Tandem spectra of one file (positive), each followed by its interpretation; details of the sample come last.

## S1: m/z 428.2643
181.1223  100 "C11H17O2+"
163.1117  26 "C11H15O+"
361.2013  18 "C21H29O5+ (loss of CH9NO2)"
329.1746  15 "C20H25O4+ (loss of C2H13NO3)"
125.0599  14 "C7H9O2+"
143.0703  9 "C7H11O3+"
347.1849  7 "C20H27O5+ (loss of C2H11NO2)"
311.1638  7 "C20H23O3+ (loss of C2H15NO4)"
195.1016  6 "C11H15O3+"
273.1123  6
379.2107  5
301.1794  5 "C19H25O3+ (loss of C3H13NO4)"
115.0756  5 "C6H11O2+"
149.0598  5 "C9H9O2+"
287.1637  5
123.0806  5
191.0702  4 "C11H11O3+"
245.1171  4
95.0497  4 "C6H7O+"
121.1014  4
269.1537  4
333.2053  4
319.1899  4
165.0910  4
283.1688  3
217.1222  3
157.1011  3
393.2303  3
ID: Likely formula C22H34O7 ([M+NH4]+, ion C22H38NO7+). Estimated probability 0.87. It comes off at 514 s.

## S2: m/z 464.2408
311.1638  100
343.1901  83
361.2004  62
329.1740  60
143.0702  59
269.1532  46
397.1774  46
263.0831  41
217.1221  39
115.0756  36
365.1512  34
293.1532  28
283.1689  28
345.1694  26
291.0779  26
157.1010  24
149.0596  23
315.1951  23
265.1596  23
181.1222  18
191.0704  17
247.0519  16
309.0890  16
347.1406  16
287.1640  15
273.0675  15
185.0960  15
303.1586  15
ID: Low-mass fragments fit 157.1010 C12H13+, 143.0702 C7H11O3+, 115.0756 C6H11O2+. Formula: undetermined. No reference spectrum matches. It comes off at 525 s.

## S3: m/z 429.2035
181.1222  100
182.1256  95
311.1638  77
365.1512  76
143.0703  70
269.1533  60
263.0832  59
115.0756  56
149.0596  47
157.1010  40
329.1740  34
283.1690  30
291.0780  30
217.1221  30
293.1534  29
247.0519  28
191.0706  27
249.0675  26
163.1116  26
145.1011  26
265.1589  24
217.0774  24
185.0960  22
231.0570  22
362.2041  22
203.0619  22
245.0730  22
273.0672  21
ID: Likely calcium adduct ion: CaC16H38N2O6Cl+. Estimated probability 0.68. It comes off at 522 s.

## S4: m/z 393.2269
329.1747  100 "C20H25O4+ (loss of C2H8O2)"
361.2010  61 "C21H29O5+ (loss of CH4O)"
287.1639  38 "C18H23O3+ (loss of C4H10O3)"
269.1535  33
311.1639  32 "C20H23O3+ (loss of C2H10O3)"
273.1121  17
143.0697  14 "C7H11O3+"
115.0756  13 "C6H11O2+"
231.1012  12 "C14H15O3+ (loss of C8H18O3)"
283.1689  12 "C19H23O2+ (loss of C3H10O4)"
149.0597  11 "C9H9O2+"
191.0702  11 "C11H11O3+"
293.1535  9 "C20H21O2+ (loss of C2H12O4)"
265.1588  9 "C19H21O+ (loss of C3H12O5)"
157.1011  8 "C12H13+"
217.1221  8 "C14H17O2+ (loss of C8H16O4)"
145.1012  8
343.1906  7 "C21H27O4+ (loss of CH6O2)"
219.0653  6 "C12H11O4+ (loss of C10H22O2)"
185.0959  6 "C13H13O+"
163.0754  6 "C10H11O2+"
227.1069  5
119.0858  5 "C9H11+"
255.1017  5
123.0807  5
163.1118  5 "C11H15O+"
109.1015  5 "C8H13+"
301.1795  5 "C19H25O3+ (loss of C3H8O3)"
ID: Likely formula C22H32O6 ([M+H]+, ion C22H33O6+). Estimated probability 0.80. It comes off at 514 s.

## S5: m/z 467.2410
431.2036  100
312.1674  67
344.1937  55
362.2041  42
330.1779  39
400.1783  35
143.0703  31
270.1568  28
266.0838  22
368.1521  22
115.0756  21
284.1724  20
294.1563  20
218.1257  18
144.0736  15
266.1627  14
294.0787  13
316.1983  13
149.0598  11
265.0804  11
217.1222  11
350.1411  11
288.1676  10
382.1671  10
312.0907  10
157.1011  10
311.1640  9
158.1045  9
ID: Low-mass fragments fit 157.1011 C12H13+, 143.0703 C7H11O3+, 115.0756 C6H11O2+. Formula: undetermined. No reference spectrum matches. It comes off at 521 s.

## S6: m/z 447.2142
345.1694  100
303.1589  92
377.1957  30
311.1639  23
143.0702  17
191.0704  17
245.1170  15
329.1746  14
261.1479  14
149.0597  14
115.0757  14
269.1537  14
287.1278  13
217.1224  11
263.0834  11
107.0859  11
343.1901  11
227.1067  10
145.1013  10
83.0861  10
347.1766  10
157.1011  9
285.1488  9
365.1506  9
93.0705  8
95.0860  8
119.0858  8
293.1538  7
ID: Ranked ion formulas (unconfirmed): C21H36O8P+ (88% of fragment height). The first would be C21H35O8P as [M+H]+. Assuming C21H36O8P+: fragments: 345.1694 C20H25O5+, 343.1901 C21H27O4+, 329.1746 C20H25O4+, 311.1639 C20H23O3+, 303.1589 C18H23O4+, 293.1538 C20H21O2+, 285.1488 C18H21O3+, 269.1537 C18H21O2+, 245.1170 C15H17O3+, 227.1067 C15H15O2+, 217.1224 C14H17O2+, 191.0704 C11H11O3+, 157.1011 C12H13+, 149.0597 C9H9O2+, 143.0702 C7H11O3+, 119.0858 C9H11+, 115.0757 C6H11O2+, 107.0859 C8H11+, 95.0860 C7H11+, 93.0705 C7H9+, 83.0861 C6H11+. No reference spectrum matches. It comes off at 524 s.

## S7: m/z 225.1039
109.1014  100 "C8H13+ (loss of C5H5ClO)"
143.0257  87 "C7H8ClO+ (loss of C6H10)"
171.1166  54 "C13H15+ (loss of H3ClO)"
189.1272  43 "C13H17O+ (loss of HCl)"
169.0413  32 "C9H10ClO+ (loss of C4H8)"
225.1039  30 "C13H18ClO+ (precursor)"
147.1166  30 "C11H15+ (loss of C2H3ClO)"
207.0933  25 "C13H16Cl+ (loss of H2O)"
165.0464  20 "C10H10Cl+ (loss of C3H8O)"
147.0803  19 "C10H11O+ (loss of C3H7Cl)"
156.0932  19
119.0856  12 "C9H11+ (loss of C4H7ClO)"
193.1222  11
105.0702  10 "C8H9+ (loss of C5H9ClO)"
165.1273  9 "C11H17O+ (loss of C2HCl)"
129.0102  9 "C6H6ClO+ (loss of C7H12)"
145.1010  8
207.1373  8
172.1244  7
141.0464  7 "C8H10Cl+ (loss of C5H8O)"
161.1323  7 "C12H17+ (loss of CHClO)"
143.0853  6 "C11H11+ (loss of C2H7ClO)"
131.0855  6 "C10H11+ (loss of C3H7ClO)"
133.1011  6
165.0909  5
129.0465  5 "C7H10Cl+ (loss of C6H8O)"
107.0858  5 "C8H11+ (loss of C5H7ClO)"
81.0704  5 "C6H9+ (loss of C7H9ClO)"
ID: Likely formula C13H17ClO ([M+H]+, ion C13H18ClO+). Estimated probability 0.79. It comes off at 496 s.

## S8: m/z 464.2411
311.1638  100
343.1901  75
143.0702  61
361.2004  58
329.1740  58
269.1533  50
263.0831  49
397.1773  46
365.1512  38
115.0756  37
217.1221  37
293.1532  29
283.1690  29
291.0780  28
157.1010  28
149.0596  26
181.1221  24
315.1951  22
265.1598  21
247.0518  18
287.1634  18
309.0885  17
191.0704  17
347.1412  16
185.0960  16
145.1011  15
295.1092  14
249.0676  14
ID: Low-mass fragments fit 157.1010 C12H13+, 143.0702 C7H11O3+, 115.0756 C6H11O2+. Formula: undetermined. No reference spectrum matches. It comes off at 512 s.

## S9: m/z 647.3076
192.1382  100 "C12H18NO+"
647.3084  42 "C35H43N4O8+ (precursor)"
450.2387  40 "C26H32N3O4+ (loss of C9H11NO4)"
494.2285  17 "C27H32N3O6+ (loss of C8H11NO2)"
162.1277  10 "C11H16N+"
615.2815  9 "C34H39N4O7+ (loss of CH4O)"
95.0860  7 "C7H11+"
629.3953  4
174.1278  4
420.1914  4
348.1703  3
ID: Likely formula C35H42N4O8 ([M+H]+, ion C35H43N4O8+). Estimated probability 0.82. It comes off at 499 s.

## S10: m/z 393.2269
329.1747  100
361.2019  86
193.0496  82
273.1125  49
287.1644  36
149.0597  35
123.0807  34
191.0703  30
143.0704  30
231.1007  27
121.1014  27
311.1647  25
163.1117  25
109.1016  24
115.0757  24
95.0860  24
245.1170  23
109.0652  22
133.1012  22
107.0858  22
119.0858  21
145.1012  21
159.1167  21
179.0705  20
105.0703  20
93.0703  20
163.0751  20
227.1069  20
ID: Neutral losses: CH4O to 361.2019. Ranked ion formulas (unconfirmed): C22H33O6+ (90% of fragment height). Assuming C22H33O6+: main product ions: 361.2019 C21H29O5+, 329.1747 C20H25O4+, 311.1647 C20H23O3+, 287.1644 C18H23O3+, 245.1170 C15H17O3+, 193.0496 C10H9O4+, 191.0703 C11H11O3+, 179.0705 C10H11O3+, 163.1117 C11H15O+, 163.0751 C10H11O2+, 159.1167 C12H15+, 149.0597 C9H9O2+, 143.0704 C7H11O3+, 119.0858 C9H11+, 115.0757 C6H11O2+, 109.1016 C8H13+, 109.0652 C7H9O+, 107.0858 C8H11+, 105.0703 C8H9+, 95.0860 C7H11+, 93.0703 C7H9+. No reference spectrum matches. It comes off at 506 s.

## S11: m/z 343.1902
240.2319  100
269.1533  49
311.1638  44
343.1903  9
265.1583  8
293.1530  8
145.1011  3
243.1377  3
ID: Tentative composition C21H27O4+. Much of the strong signal is not assigned to this ion. It comes off at 513 s.

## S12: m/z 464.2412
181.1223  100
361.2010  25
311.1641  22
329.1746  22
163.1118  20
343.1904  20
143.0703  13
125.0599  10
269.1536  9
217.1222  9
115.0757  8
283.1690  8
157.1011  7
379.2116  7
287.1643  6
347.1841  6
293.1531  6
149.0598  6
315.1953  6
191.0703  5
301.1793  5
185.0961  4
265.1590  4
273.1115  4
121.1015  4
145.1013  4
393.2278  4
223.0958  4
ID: Low-mass fragments fit 163.1118 C11H15O+, 157.1011 C12H13+, 143.0703 C7H11O3+, 125.0599 C7H9O2+, 115.0757 C6H11O2+. Ranked ion formulas (unconfirmed): C21H39NO8P+ (97% of fragment height). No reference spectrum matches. It comes off at 503 s.

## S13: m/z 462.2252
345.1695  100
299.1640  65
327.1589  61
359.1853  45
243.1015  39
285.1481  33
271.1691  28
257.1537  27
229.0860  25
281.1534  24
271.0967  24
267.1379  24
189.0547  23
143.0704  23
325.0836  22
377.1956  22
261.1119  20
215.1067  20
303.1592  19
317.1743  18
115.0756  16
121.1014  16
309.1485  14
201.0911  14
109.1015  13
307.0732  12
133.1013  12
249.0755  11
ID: Low-mass fragments fit 143.0704 C7H11O3+, 115.0756 C6H11O2+, 109.1015 C8H13+. Ranked ion formulas (unconfirmed): C21H37NO8P+ (92% of fragment height). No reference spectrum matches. It comes off at 518 s.

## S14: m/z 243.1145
165.1274  100 "C11H17O+ (loss of C2H3ClO)"
193.1222  93 "C12H17O2+ (loss of CH3Cl)"
143.0258  87 "C7H8ClO+ (loss of C6H12O)"
109.1014  77 "C8H13+ (loss of C5H7ClO2)"
147.1167  69 "C11H15+ (loss of C2H5ClO2)"
171.1166  37 "C13H15+ (loss of H5ClO2)"
189.1273  28 "C13H17O+ (loss of H3ClO)"
169.0414  26 "C9H10ClO+ (loss of C4H10O)"
107.0858  25 "C8H11+ (loss of C5H9ClO2)"
137.1325  21 "C10H17+ (loss of C3H3ClO2)"
207.0934  21 "C13H16Cl+ (loss of 2 H2O)"
225.1041  19 "C13H18ClO+ (loss of H2O)"
229.1433  17
105.0702  15 "C8H9+ (loss of C5H11ClO2)"
95.0860  15 "C7H11+ (loss of C6H9ClO2)"
165.0465  13 "C10H10Cl+ (loss of C3H10O2)"
121.1013  13
183.1379  13 "C11H19O2+ (loss of C2HCl)"
211.1327  13
119.0857  13 "C9H11+ (loss of C4H9ClO2)"
123.1169  12 "C9H15+ (loss of C4H5ClO2)"
147.0804  12 "C10H11O+ (loss of C3H9ClO)"
175.1117  12 "C12H15O+ (loss of CH5ClO)"
81.0705  12 "C6H9+ (loss of C7H11ClO2)"
225.1480  11
123.0806  10
197.1534  10
156.0933  10
ID: Likely formula C13H19ClO2 ([M+H]+, ion C13H20ClO2+). Estimated probability 0.83. It comes off at 498 s.

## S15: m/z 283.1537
201.0909  100 "C13H13O2+ (loss of C2H10O3)"
173.0961  76 "C12H13O+ (loss of C3H10O4)"
159.0804  40
155.0856  33 "C12H11+ (loss of C3H12O5)"
131.0856  31 "C10H11+ (loss of C5H12O5)"
247.1692  31
233.1171  28 "C14H17O3+ (loss of CH6O2)"
219.1015  27 "C13H15O3+ (loss of C2H8O2)"
109.1015  26 "C8H13+ (loss of C7H10O5)"
265.1797  24
137.0961  19 "C9H13O+ (loss of C6H10O4)"
219.1742  18
145.1011  16
191.1066  16 "C12H15O2+ (loss of C3H8O3)"
237.1848  14
183.0804  13 "C13H11O+ (loss of C2H12O4)"
129.0700  12 "C10H9+ (loss of C5H14O5)"
111.0807  11 "C7H11O+ (loss of C8H12O4)"
177.0910  10 "C11H13O2+ (loss of C4H10O3)"
141.0698  10 "C11H9+ (loss of C4H14O5)"
149.0961  10 "C10H13O+ (loss of C5H10O4)"
95.0860  9 "C7H11+ (loss of C8H12O5)"
121.1014  9
229.1587  9
107.0859  9 "C8H11+ (loss of C7H12O5)"
95.0496  9 "C6H7O+ (loss of C9H16O4)"
135.0804  8 "C9H11O+ (loss of C6H12O4)"
123.0806  8
ID: Likely formula C15H22O5 ([M+H]+, ion C15H23O5+). Estimated probability 0.87. It comes off at 510 s.

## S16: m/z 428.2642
181.1223  100 "C11H17O2+"
163.1117  31 "C11H15O+"
329.1746  21 "C20H25O4+ (loss of C2H13NO3)"
361.2010  21 "C21H29O5+ (loss of CH9NO2)"
125.0599  16 "C7H9O2+"
143.0703  14 "C7H11O3+"
195.1015  12 "C11H15O3+"
347.1851  11 "C20H27O5+ (loss of C2H11NO2)"
311.1640  10 "C20H23O3+ (loss of C2H15NO4)"
301.1793  10 "C19H25O3+ (loss of C3H13NO4)"
115.0756  9 "C6H11O2+"
379.2124  8 "C21H31O6+ (loss of CH7NO)"
149.0598  7 "C9H9O2+"
287.1639  7
165.0910  7 "C10H13O2+"
273.1120  7
319.1902  6 "C19H27O4+ (loss of C3H11NO3)"
121.1013  6
283.1687  6 "C19H23O2+ (loss of C3H15NO5)"
333.2057  6 "C20H29O4+ (loss of C2H9NO3)"
95.0496  6 "C6H7O+"
351.2164  6 "C20H31O5+ (loss of C2H7NO2)"
269.1534  6
191.0703  6 "C11H11O3+"
163.0754  5 "C10H11O2+"
245.1171  5
157.1011  5 "C12H13+"
83.0497  4 "C5H7O+"
ID: Likely formula C22H34O7 ([M+NH4]+, ion C22H38NO7+). Estimated probability 0.87. It comes off at 502 s.

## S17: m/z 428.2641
181.1222  100 "C11H17O2+"
163.1116  26 "C11H15O+"
361.2008  16 "C21H29O5+ (loss of CH9NO2)"
125.0598  14 "C7H9O2+"
329.1744  13 "C20H25O4+ (loss of C2H13NO3)"
143.0703  9 "C7H11O3+"
195.1014  7 "C11H15O3+"
379.2121  7 "C21H31O6+ (loss of CH7NO)"
347.1851  7 "C20H27O5+ (loss of C2H11NO2)"
311.1639  6 "C20H23O3+ (loss of C2H15NO4)"
301.1791  6
115.0756  5 "C6H11O2+"
149.0597  5 "C9H9O2+"
273.1121  4
121.1014  4
287.1640  4
165.0909  4
191.0703  4
283.1687  4
245.1170  4
319.1902  4
83.0497  3
333.2058  3
123.0806  3
223.0959  3
351.2166  3
95.0496  3
163.0755  3
ID: Likely formula C22H34O7 ([M+NH4]+, ion C22H38NO7+). Estimated probability 0.88. It comes off at 508 s.

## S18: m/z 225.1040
109.1015  100 "C8H13+ (loss of C5H5ClO)"
143.0258  95 "C7H8ClO+ (loss of C6H10)"
189.1273  55 "C13H17O+ (loss of HCl)"
171.1167  53 "C13H15+ (loss of H3ClO)"
147.1167  36 "C11H15+ (loss of C2H3ClO)"
225.1040  34 "C13H18ClO+ (precursor)"
169.0414  33 "C9H10ClO+ (loss of C4H8)"
207.0934  26 "C13H16Cl+ (loss of H2O)"
157.0414  20 "C8H10ClO+ (loss of C5H8)"
147.0804  20 "C10H11O+ (loss of C3H7Cl)"
165.0461  19 "C10H10Cl+ (loss of C3H8O)"
156.0933  17
119.0857  16 "C9H11+ (loss of C4H7ClO)"
105.0702  12 "C8H9+ (loss of C5H9ClO)"
193.1225  12
100.1124  12
165.1274  11 "C11H17O+ (loss of C2HCl)"
145.1011  10
207.1374  10
129.0102  9 "C6H6ClO+ (loss of C7H12)"
107.0859  8 "C8H11+ (loss of C5H7ClO)"
161.1323  8 "C12H17+ (loss of CHClO)"
133.1012  7
172.1245  7
165.0910  7
131.0856  6 "C10H11+ (loss of C3H7ClO)"
141.0465  6 "C8H10Cl+ (loss of C5H8O)"
81.0704  6 "C6H9+ (loss of C7H9ClO)"
ID: Likely formula C13H17ClO ([M+H]+, ion C13H18ClO+). Estimated probability 0.79. It comes off at 502 s.

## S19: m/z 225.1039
109.1015  100 "C8H13+ (loss of C5H5ClO)"
143.0258  91 "C7H8ClO+ (loss of C6H10)"
171.1167  64 "C13H15+ (loss of H3ClO)"
189.1272  53 "C13H17O+ (loss of HCl)"
147.1167  37 "C11H15+ (loss of C2H3ClO)"
225.1041  33 "C13H18ClO+ (precursor)"
169.0413  32 "C9H10ClO+ (loss of C4H8)"
207.0934  31 "C13H16Cl+ (loss of H2O)"
156.0933  23
165.0460  22 "C10H10Cl+ (loss of C3H8O)"
147.0804  20 "C10H11O+ (loss of C3H7Cl)"
119.0857  19 "C9H11+ (loss of C4H7ClO)"
193.1224  15
105.0702  15 "C8H9+ (loss of C5H9ClO)"
207.1375  15
165.1275  14 "C11H17O+ (loss of C2HCl)"
161.1324  13 "C12H17+ (loss of CHClO)"
133.1012  12
157.0414  11 "C8H10ClO+ (loss of C5H8)"
107.0859  11 "C8H11+ (loss of C5H7ClO)"
159.1167  10 "C12H15+ (loss of CH3ClO)"
172.1245  10
121.1013  9
145.1011  9
129.0102  9 "C6H6ClO+ (loss of C7H12)"
143.0854  9 "C11H11+ (loss of C2H7ClO)"
123.1169  9 "C9H15+ (loss of C4H3ClO)"
97.0652  9 "C6H9O+ (loss of C7H9Cl)"
ID: Likely formula C13H17ClO ([M+H]+, ion C13H18ClO+). Estimated probability 0.79. It comes off at 508 s.

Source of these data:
Source given for the study: environmental samples
Instrument: Q Exactive
Sample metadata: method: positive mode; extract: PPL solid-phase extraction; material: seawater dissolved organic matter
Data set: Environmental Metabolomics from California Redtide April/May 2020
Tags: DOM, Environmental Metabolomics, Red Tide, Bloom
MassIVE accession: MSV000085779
